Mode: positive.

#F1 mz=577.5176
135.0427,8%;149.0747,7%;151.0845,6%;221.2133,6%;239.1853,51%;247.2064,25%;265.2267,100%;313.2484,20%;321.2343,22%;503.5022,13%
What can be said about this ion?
The ion is C37H69O4+. This scan alone may not settle the call. Some main peaks are unassigned, so the spectrum may be mixed. RT = 4124 s

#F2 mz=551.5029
95.0854,100% <C7H11+>;97.1010,31% <C7H13+>;109.1010,68% <C8H13+>;111.1166,9% <C8H15+>;123.1166,36% <C9H15+>;137.1322,16% <C10H17+>;151.1478,6% <C11H19+>;221.2257,5% <C16H29+>;239.2365,18% <C16H31O+>;551.5024,47% <C35H67O4+ precursor>
What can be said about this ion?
The ion is C35H67O4+. Likely class: Glycerolipids. RT = 4146 s

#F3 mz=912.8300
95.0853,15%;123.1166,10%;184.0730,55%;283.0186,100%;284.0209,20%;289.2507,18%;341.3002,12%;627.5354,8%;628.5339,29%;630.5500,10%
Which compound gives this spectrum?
Low-mass fragments fit 123.1166 C9H15+, 95.0853 C7H11+. RT = 4162 s

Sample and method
Species: Homo sapiens
Mass spectrometer: LTQ Orbitrap Velos
Preparation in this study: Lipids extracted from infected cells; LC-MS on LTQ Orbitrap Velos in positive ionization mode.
Material: cells
Method: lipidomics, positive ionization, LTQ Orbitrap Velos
Time: 48 h post-infection
Strain: 2B4
Dose: MOI 5
Treatment: icSARS-CoV delta ORF6 mutant infection
Project: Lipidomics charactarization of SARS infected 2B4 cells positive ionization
